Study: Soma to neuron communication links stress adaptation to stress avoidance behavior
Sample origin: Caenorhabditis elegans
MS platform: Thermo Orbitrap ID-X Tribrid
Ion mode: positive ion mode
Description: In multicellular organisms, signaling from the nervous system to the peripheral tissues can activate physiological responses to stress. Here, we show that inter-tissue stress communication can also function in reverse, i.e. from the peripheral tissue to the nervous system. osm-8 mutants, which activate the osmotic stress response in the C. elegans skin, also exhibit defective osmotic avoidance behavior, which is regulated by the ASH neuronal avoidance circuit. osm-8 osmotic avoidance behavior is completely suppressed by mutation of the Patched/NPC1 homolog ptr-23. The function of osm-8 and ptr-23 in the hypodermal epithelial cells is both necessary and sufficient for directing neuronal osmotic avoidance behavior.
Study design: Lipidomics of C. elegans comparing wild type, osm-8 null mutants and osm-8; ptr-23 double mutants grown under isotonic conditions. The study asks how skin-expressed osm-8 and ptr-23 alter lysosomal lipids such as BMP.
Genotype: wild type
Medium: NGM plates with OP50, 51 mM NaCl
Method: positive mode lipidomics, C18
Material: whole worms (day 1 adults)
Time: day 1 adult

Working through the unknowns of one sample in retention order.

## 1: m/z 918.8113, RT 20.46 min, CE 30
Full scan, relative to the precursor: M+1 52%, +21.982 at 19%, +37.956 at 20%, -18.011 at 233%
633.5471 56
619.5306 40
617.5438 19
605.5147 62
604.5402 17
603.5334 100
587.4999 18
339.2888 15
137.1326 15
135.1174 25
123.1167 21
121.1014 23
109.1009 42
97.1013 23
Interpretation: Ion formula probably C57H108NO7+.
Fragment ions: 97.1013: C7H13+ | 109.1009: C8H13+ | 121.1014: C9H13+ | 123.1167: C9H15+ | 135.1174: C10H15+ | 137.1326: C10H17+ | 339.2888: C21H39O3+ | 603.5334: C39H71O4+ | 604.5402: C39H72O4+•

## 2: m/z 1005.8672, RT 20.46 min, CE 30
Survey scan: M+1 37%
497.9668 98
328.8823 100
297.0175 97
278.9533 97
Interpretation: Ion formula probably C65H114NO6+. What was isolated is the M+1 isotope of that ion.

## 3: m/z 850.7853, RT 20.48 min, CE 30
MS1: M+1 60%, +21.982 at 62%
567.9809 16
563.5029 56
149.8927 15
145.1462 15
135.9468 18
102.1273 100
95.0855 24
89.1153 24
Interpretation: Ion formula probably C53H104NO6+. Class: Glycerolipids. Confidence 0.89.
Fragment ions: 95.0855: C7H11+ | 563.5029: C36H67O4+

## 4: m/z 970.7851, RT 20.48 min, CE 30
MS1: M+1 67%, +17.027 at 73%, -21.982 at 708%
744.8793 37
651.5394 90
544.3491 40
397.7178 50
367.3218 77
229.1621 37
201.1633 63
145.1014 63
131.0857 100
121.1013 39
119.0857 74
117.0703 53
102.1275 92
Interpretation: Ion formula probably C63H104NO6+. Class: Glycerolipids. Confidence 0.89.
Fragment ions: 117.0703: C9H9+ | 119.0857: C9H11+ | 121.1013: C9H13+ | 131.0857: C10H11+ | 145.1014: C11H13+ | 201.1633: C15H21+ | 367.3218: C26H41N+•

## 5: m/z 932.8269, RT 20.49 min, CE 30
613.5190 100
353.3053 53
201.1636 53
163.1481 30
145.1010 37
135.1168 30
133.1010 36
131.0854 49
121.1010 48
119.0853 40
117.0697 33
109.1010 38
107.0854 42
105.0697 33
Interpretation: Small ions: 163.1481 C12H19+, 145.1010 C11H13+, 135.1168 C10H15+, 133.1010 C10H13+, 131.0854 C10H11+, 121.1010 C9H13+, 119.0853 C9H11+, 117.0697 C9H9+, 109.1010 C8H13+, 107.0854 C8H11+, 105.0697 C8H9+. The spectrum may be mixed.

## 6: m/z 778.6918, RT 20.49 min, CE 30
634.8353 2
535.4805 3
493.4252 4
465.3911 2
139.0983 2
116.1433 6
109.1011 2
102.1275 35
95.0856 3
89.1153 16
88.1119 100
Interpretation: Ion formula probably C48H92NO6+. Class: Glycerolipids. Confidence 0.89. The spectrum may be mixed.
Fragment ions: 493.4252: C31H57O4+

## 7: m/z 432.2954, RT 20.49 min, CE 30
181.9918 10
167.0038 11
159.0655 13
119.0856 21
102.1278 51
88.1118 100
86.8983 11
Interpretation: Ion formula probably C22H42NO7+. Confidence 0.72. The spectrum may be mixed.
Fragment ions: 88.1118: C5H14N+ | 102.1278: C6H16N+ | 119.0856: C9H11+ | 159.0655: C7H11O4+
Possible structures for C22H38O7 [M+NH4]+ (probability): 14% Ascorbyl palmitate, CCCCCCCCCCCCCCCC(=O)OCC(O)C1OC(=O)C(O)=C1O | 86% other

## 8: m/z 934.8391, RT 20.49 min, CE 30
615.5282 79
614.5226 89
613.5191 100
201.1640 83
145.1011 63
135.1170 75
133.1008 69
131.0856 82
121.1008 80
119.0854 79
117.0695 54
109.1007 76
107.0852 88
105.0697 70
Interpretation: Small ions: 145.1011 C11H13+, 135.1170 C10H15+, 133.1008 C10H13+, 131.0856 C10H11+, 121.1008 C9H13+, 119.0854 C9H11+, 117.0695 C9H9+, 109.1007 C8H13+, 107.0852 C8H11+, 105.0697 C8H9+. The spectrum may be mixed.

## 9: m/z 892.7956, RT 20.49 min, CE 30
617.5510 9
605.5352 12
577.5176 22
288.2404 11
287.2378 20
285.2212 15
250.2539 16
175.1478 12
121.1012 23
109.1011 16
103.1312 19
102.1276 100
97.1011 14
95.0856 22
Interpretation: Ion formula probably C55H106NO7+. This scan alone may not settle the call. Confidence 0.77. The spectrum may be mixed.
Fragment ions: 95.0856: C7H11+ | 97.1011: C7H13+ | 109.1011: C8H13+ | 121.1012: C9H13+ | 175.1478: C13H19+ | 285.2212: C20H29O+ | 577.5176: C37H69O4+ | 605.5352: C35H73O7+ | 617.5510: C40H73O4+

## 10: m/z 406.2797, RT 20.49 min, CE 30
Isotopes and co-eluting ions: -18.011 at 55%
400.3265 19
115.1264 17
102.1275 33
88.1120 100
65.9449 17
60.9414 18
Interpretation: Ion formula probably C20H40NO7+. This ion alone may not settle the call. Confidence 0.82.
Fragment ions: 88.1120: C5H14N+ | 102.1275: C6H16N+

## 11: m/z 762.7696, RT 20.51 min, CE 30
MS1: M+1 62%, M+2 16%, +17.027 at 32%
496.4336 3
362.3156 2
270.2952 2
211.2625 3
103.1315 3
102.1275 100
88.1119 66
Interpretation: Ion formula probably C50H100NO3+. This scan alone may not settle the call. Confidence 0.83.
Fragment ions: 88.1119: C5H14N+ | 102.1275: C6H16N+

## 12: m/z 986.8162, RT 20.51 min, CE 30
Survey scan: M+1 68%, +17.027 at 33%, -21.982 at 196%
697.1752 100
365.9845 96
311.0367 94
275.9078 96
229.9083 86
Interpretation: Ion formula probably C64H108NO6+. This scan alone may not settle the call. Much of the strong signal is not assigned to this ion.

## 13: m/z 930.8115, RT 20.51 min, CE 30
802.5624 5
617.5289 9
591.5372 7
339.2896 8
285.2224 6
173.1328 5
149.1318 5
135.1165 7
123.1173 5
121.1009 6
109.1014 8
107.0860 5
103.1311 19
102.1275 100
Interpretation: Small ions: 149.1318 C11H17+, 135.1165 C10H15+, 121.1009 C9H13+, 109.1014 C8H13+, 102.1275 C6H16N+. The spectrum may be mixed.

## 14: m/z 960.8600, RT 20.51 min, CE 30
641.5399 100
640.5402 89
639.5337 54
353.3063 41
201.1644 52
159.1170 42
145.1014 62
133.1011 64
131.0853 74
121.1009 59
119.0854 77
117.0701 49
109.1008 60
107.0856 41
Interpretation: Small ions: 159.1170 C12H15+, 133.1011 C10H13+, 131.0853 C10H11+, 121.1009 C9H13+, 119.0854 C9H11+, 109.1008 C8H13+, 107.0856 C8H11+. The spectrum may be mixed.

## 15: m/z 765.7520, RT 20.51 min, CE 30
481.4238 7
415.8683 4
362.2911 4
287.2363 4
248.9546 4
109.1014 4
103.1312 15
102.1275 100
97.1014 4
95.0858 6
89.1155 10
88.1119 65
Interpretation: Small ions: 102.1275 C6H16N+, 95.0858 C7H11+, 88.1119 C5H14N+.

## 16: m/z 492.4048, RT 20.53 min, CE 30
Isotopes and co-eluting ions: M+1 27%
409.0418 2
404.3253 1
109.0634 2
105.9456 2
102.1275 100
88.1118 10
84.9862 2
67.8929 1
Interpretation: Ion formula probably C30H54NO4+. Confidence 0.54.
Fragment ions: 88.1118: C5H14N+ | 102.1275: C6H16N+

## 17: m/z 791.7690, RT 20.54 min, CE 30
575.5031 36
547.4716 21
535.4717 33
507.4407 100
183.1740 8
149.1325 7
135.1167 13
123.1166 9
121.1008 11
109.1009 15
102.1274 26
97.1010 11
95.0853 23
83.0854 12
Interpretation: Small ions: 149.1325 C11H17+, 135.1167 C10H15+, 123.1166 C9H15+, 121.1008 C9H13+, 109.1009 C8H13+, 102.1274 C6H16N+, 97.1010 C7H13+, 95.0853 C7H11+, 83.0854 C6H11+.

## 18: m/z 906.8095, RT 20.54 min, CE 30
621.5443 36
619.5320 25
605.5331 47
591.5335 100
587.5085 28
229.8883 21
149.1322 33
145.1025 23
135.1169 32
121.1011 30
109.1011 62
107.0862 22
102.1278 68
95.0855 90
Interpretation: Small ions: 149.1322 C11H17+, 135.1169 C10H15+, 121.1011 C9H13+, 109.1011 C8H13+, 102.1278 C6H16N+, 95.0855 C7H11+. The spectrum may be mixed.

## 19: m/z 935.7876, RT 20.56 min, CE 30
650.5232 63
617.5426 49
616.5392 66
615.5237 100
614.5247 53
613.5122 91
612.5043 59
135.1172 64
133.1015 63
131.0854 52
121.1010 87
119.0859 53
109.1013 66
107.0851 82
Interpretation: Ion formula C60H104NO6+; adduct and structure open. Class: Glycerolipids. What was isolated is the M+1 isotope of that ion. Confidence 0.94.

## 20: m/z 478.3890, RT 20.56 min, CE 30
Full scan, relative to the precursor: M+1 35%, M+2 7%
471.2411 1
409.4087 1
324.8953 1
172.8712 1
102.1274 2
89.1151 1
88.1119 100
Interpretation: Ion formula probably C29H52NO4+. Confidence 0.80.
Fragment ions: 88.1119: C5H14N+

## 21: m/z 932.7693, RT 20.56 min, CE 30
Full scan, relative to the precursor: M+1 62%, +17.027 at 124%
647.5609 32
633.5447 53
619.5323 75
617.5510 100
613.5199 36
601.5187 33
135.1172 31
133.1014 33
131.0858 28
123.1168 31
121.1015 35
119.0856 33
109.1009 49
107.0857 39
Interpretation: Ion formula probably C60H102NO6+. Confidence 0.76.
Fragment ions: 107.0857: C8H11+ | 109.1009: C8H13+ | 119.0856: C9H11+ | 121.1015: C9H13+ | 123.1168: C9H15+ | 131.0858: C10H11+ | 133.1014: C10H13+ | 135.1172: C10H15+ | 601.5187: C39H69O4+ | 613.5199: C43H67NO+• | 619.5323: C42H69NO2+• | 633.5447: C40H73O5+ | 647.5609: C41H75O5+

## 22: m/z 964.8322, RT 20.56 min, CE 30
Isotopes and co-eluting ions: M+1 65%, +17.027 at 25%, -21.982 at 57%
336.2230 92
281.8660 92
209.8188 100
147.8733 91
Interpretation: Ion formula probably C62H110NO6+. Much of the strong signal is not assigned to this ion.

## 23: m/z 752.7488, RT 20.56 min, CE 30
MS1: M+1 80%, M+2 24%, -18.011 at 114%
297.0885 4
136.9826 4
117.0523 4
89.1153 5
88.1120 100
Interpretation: Ion formula probably C48H98NO4+. This scan alone may not settle the call. Confidence 0.70.

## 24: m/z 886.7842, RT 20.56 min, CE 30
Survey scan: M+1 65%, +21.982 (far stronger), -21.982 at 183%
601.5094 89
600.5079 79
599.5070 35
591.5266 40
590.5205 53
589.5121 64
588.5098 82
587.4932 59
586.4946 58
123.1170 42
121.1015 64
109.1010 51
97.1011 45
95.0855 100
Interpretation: Ion formula probably C56H104NO6+.

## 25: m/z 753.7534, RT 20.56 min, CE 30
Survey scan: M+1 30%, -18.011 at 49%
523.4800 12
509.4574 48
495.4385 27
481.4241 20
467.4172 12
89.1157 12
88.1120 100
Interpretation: Ion formula probably C48H98NO4+. What was isolated is the M+1 isotope of that ion.

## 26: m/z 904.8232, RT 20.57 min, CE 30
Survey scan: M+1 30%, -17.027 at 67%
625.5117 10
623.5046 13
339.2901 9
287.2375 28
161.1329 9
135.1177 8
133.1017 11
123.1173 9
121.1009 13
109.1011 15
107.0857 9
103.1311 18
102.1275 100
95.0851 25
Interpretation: Ion formula probably C57H108NO6+. What was isolated is the M+2 isotope of that ion. Confidence 0.78.

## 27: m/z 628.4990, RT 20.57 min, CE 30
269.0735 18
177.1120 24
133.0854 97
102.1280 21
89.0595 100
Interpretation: Ion formula probably C32H70NO10+. Class: Organooxygen compounds. Confidence 0.72.
Fragment ions: 89.0595: C4H9O2+ | 133.0854: C6H13O3+ | 177.1120: C8H17O4+

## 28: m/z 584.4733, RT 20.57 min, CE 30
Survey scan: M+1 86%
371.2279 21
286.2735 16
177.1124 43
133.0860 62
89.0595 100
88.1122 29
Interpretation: Small ions: 133.0860 C6H13O3+, 89.0595 C4H9O2+, 88.1122 C5H14N+. Commonly read as 133.0860 (polyethylene glycol unit), 89.0595 (polyethylene glycol unit), though other structures fit.

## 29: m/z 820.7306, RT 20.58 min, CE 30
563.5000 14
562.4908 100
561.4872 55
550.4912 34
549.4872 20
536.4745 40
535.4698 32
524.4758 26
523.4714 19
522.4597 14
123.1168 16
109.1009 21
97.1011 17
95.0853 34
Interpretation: Small ions: 123.1168 C9H15+, 109.1009 C8H13+, 97.1011 C7H13+, 95.0853 C7H11+.
